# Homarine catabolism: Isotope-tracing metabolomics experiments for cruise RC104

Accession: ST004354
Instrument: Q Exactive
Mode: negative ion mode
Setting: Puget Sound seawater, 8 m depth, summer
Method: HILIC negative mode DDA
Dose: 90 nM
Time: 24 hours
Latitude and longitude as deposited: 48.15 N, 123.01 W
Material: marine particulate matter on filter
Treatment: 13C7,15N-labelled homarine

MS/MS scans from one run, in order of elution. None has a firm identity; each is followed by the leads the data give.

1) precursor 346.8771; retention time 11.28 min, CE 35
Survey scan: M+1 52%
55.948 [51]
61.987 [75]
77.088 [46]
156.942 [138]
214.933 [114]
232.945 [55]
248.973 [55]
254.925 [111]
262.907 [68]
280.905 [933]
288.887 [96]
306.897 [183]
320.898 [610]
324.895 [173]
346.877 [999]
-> Likely inorganic or metal-containing ion. (p = 0.80)

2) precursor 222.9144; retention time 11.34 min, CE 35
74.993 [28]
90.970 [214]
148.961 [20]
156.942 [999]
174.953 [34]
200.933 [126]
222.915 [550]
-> Likely inorganic or metal-containing ion. (p = 0.80)

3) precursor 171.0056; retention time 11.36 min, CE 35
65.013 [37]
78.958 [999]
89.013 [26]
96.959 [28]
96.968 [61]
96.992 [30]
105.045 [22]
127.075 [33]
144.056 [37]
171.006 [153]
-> Composition C3H8O6P-; not identified further. A better scan would help confirm this.

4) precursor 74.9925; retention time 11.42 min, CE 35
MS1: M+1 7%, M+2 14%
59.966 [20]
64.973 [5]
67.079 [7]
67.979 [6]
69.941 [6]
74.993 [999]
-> Likely inorganic or metal-containing ion. (p = 0.65)

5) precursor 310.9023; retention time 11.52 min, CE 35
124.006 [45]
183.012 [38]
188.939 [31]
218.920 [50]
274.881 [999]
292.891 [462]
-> Likely inorganic or metal-containing ion. (p = 0.80)

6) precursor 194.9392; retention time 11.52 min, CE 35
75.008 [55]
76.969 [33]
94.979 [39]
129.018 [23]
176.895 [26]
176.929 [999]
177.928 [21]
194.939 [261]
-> Likely inorganic or metal-containing ion. (p = 0.80)

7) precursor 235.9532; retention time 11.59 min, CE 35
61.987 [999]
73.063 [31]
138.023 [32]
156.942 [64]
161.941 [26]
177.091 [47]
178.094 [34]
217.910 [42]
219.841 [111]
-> Likely inorganic or metal-containing ion. (p = 0.65)

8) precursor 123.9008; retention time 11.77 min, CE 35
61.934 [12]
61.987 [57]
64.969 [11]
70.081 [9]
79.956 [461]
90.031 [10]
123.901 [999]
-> Likely inorganic or metal-containing ion. (p = 0.65) The spectrum may be mixed.

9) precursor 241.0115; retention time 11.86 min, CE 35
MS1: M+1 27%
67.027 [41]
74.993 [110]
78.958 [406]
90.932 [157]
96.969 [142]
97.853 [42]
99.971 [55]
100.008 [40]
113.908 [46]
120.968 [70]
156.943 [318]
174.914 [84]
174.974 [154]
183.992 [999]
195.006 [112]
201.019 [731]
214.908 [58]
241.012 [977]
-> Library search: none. Formula: undetermined. Losses from the precursor: CH2O2 to 195.006, C6H10O5 to 78.958.

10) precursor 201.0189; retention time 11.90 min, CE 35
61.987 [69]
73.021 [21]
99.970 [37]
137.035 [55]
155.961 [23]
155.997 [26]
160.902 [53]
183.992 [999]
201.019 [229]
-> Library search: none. Ranked ion formulas (unconfirmed): C6H6ClN4O2- (36% of fragment height); C5H6N4O3P- (40% of fragment height). Losses from the precursor: NH3 to 183.992.

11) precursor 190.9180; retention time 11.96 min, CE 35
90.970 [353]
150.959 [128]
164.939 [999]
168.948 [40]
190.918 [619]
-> Likely inorganic or metal-containing ion. (p = 0.80)

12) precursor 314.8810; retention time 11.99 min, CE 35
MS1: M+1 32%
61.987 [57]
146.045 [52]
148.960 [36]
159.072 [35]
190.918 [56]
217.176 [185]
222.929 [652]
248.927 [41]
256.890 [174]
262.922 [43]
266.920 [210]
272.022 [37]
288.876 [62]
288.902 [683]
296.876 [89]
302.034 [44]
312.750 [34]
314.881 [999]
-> Likely inorganic or metal-containing ion. A better scan would help confirm this. (p = 0.78)

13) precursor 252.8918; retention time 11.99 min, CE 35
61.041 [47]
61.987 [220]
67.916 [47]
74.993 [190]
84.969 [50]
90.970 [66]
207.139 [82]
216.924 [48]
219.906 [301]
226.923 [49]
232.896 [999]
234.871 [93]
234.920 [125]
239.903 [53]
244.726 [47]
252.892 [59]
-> Likely inorganic or metal-containing ion. (p = 0.80)

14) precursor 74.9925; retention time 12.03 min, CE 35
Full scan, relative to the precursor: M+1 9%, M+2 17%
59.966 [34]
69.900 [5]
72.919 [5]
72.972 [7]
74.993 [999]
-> Likely inorganic or metal-containing ion. (p = 0.65)

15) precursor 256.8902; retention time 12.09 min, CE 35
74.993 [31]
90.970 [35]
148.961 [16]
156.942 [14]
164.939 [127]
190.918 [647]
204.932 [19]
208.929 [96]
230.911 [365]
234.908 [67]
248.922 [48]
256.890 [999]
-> Likely inorganic or metal-containing ion. (p = 0.80)
